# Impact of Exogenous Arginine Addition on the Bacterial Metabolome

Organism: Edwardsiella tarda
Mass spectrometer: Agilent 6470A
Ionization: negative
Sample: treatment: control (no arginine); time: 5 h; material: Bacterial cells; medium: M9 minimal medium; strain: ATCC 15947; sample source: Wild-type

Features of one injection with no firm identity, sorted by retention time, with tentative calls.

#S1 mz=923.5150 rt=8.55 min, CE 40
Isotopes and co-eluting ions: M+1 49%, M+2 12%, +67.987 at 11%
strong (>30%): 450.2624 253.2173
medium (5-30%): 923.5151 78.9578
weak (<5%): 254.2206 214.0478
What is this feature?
Best ion formula, uncertain: C42H82N2NaO14P2-. This ion alone may not settle the call. Confidence 0.81.
Fragment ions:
  78.9578: O3P-
  253.2173: C16H29O2-
  923.5151: C42H82N2NaO14P2- (precursor)

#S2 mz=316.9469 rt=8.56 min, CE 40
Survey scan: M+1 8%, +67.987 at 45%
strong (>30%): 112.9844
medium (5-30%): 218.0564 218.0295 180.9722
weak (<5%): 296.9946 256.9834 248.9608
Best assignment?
Composition C13H2O8P-; not identified further. May be an in-source fragment. Some main peaks are unassigned, so the spectrum may be mixed.

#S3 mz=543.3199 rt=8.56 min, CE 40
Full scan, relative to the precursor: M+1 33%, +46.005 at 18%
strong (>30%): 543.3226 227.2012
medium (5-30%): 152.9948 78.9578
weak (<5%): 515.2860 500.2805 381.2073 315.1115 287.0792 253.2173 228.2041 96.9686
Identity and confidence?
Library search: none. Candidate ion formulas, none certain: C27H48N2O7P- (84% of fragment height).

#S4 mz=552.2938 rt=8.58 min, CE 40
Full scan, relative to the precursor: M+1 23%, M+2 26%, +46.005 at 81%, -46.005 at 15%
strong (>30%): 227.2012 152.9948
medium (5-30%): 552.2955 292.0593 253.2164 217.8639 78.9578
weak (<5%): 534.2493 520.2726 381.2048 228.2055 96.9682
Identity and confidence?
Best ion formula, uncertain: C25H47NO10P-. Confidence 0.73.
Fragment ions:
  78.9578: O3P-
  152.9948: C3H6O5P-
  227.2012: C14H27O2-
  253.2164: C16H29O2-
  552.2955: C25H47NO10P- (precursor)

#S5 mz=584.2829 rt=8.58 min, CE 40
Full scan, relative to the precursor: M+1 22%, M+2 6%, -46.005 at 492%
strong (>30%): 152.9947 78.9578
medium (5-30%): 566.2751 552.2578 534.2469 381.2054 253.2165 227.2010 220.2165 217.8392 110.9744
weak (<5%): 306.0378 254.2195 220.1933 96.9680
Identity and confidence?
Best ion formula, uncertain: C25H47NO12P-. This ion alone may not settle the call. Confidence 0.81.
Fragment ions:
  78.9578: O3P-
  96.9680: H2O4P-
  152.9947: C3H6O5P-
  227.2010: C14H27O2-
  253.2165: C16H29O2-
  534.2469: C24H41NO10P-
  552.2578: C24H43NO11P-

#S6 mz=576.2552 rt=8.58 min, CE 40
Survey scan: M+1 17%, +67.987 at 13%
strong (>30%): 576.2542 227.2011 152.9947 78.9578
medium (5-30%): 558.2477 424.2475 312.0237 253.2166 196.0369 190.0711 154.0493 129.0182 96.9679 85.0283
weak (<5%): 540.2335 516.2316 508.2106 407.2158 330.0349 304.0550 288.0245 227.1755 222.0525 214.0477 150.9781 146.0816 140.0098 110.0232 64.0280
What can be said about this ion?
Likely the lipid LPS 17:1 (C23H44NO9P, [M-H+HCOONa]-). This ion alone may not settle the call. Confidence 0.74.
Fragment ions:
  78.9578: O3P-
  85.0283: C4H5O2-
  129.0182: C5H5O4-
  154.0493: C7H8NO3-
  190.0711: C7H12NO5-
  227.2011: C14H27O2-
  253.2166: C16H29O2-
  516.2316: C22H40NNaO9P-
  576.2542: C24H44NNaO11P- (precursor)

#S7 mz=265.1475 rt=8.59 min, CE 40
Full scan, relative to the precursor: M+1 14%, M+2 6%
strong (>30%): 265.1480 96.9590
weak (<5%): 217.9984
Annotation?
Likely formula C12H26O4S ([M-H]-, ion C12H25O4S-). Likely class: Organic sulfuric acids and derivatives. Confidence 0.90.
Structure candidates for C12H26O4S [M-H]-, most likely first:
  Dodecyl sulfate, CCCCCCCCCCCCOS(=O)(=O)O, p=26%
  dodecan-6-yl hydrogen sulfate, CCCCCCC(CCCCC)OS(=O)(=O)O, p=6%
  dodecan-5-yl hydrogen sulfate, CCCCCCCC(CCCC)OS(=O)(=O)O, p=5%
  5-methylundecyl hydrogen sulfate, CCCCCCC(C)CCCCOS(=O)(=O)O, p=5%
  7-methylundecyl hydrogen sulfate, CCCCC(C)CCCCCCOS(=O)(=O)O, p=5%
  none of these, p=53%
Fragment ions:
  96.9590: HO4S-
  265.1480: C12H25O4S- (precursor)

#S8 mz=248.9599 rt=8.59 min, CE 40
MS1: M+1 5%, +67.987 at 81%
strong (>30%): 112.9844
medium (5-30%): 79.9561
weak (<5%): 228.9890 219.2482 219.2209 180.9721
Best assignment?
Composition C10H2O6P-; not identified further. May be an in-source fragment. Some main peaks are unassigned, so the spectrum may be mixed.

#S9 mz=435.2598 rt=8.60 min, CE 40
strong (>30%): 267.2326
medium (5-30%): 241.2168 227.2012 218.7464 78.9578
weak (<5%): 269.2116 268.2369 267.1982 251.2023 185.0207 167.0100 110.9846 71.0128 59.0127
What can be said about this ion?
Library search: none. Candidate ion formulas, none certain: C20H40N2O6P- (85% of fragment height). The spectrum may be mixed.

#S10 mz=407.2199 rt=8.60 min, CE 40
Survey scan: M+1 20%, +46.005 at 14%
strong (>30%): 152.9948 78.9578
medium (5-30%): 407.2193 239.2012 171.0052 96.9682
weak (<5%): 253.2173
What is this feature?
A weak lead: LPA 16:1, C19H37O7P, [M-H]-. Confidence 0.63.
Fragment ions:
  78.9578: O3P-
  96.9682: H2O4P-
  152.9948: C3H6O5P-
  171.0052: C3H8O6P-
  239.2012: C15H27O2-
  407.2193: C19H36O7P- (precursor)

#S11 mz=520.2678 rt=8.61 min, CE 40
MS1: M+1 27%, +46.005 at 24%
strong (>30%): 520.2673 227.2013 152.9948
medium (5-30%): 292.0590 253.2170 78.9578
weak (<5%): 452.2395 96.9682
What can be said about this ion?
Best ion formula, uncertain: C24H43NO9P-. This ion alone may not settle the call. Confidence 0.82.
Fragment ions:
  78.9578: O3P-
  152.9948: C3H6O5P-
  227.2013: C14H27O2-
  253.2170: C16H29O2-
  292.0590: C10H15NO7P-
  520.2673: C24H43NO9P- (precursor)

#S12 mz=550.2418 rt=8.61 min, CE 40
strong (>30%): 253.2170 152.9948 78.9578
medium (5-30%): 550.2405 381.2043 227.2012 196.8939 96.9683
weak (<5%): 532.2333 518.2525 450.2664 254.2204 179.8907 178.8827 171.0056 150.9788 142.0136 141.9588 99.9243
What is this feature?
A weak lead: LPE 15:1, C20H40NO7P, [M+CF3COO]-. This ion alone may not settle the call. Confidence 0.57. The spectrum may be mixed.
Fragment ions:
  78.9578: O3P-
  96.9683: H2O4P-
  142.0136: C5H4NO4-
  227.2012: C14H27O2-
  253.2170: C16H29O2-
  550.2405: C22H40F3NO9P- (precursor)

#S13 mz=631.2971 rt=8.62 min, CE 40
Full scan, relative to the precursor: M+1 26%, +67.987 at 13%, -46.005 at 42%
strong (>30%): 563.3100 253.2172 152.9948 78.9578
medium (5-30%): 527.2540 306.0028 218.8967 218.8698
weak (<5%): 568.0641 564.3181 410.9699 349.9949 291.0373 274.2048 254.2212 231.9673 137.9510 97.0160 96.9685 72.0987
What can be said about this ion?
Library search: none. Candidate ion formulas, none certain: C24H48N4O13P- (75% of fragment height); C25H52N4O8PS2- (80% of fragment height).

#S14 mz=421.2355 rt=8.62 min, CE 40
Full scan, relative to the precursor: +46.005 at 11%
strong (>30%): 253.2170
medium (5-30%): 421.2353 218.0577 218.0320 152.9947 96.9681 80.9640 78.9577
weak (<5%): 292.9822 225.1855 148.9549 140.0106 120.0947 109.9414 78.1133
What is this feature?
A weak lead: LPA 17:1, C20H39O7P, [M-H]-. Confidence 0.53.
Fragment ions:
  78.9577: O3P-
  96.9681: H2O4P-
  152.9947: C3H6O5P-
  225.1855: C14H25O2-
  253.2170: C16H29O2-
  421.2353: C20H38O7P- (precursor)

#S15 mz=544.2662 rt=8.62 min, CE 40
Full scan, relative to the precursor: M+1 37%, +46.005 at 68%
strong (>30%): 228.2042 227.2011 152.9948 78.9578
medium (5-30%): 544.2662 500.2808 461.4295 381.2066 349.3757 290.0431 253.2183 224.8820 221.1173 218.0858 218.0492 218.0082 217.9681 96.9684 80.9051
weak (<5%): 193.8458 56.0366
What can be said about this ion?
Likely the lipid LPS 18:1 (C24H46NO9P, [M+Na-2H]-). This ion alone may not settle the call. Confidence 0.85.
Fragment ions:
  78.9578: O3P-
  96.9684: H2O4P-
  217.9681: C2H5NO9P-
  221.1173: C13H17O3-
  227.2011: C14H27O2-
  544.2662: C24H44NNaO9P- (precursor)

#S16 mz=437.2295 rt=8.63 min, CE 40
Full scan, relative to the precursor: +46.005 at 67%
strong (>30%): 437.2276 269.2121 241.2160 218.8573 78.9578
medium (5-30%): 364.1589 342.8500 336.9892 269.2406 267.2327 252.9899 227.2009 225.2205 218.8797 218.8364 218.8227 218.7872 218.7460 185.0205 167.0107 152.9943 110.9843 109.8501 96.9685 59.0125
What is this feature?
Best ion formula, uncertain: C20H38O8P-. This ion alone may not settle the call. Confidence 0.90.
Fragment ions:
  59.0125: C2H3O2-
  78.9578: O3P-
  96.9685: H2O4P-
  110.9843: CH4O4P-
  152.9943: C3H6O5P-
  167.0107: C4H8O5P-
  185.0205: C4H10O6P-
  225.2205: C15H29O-
  227.2009: C14H27O2-
  241.2160: C15H29O2-
  267.2327: C17H31O2-
  269.2121: C16H29O3-
  437.2276: C20H38O8P- (precursor)
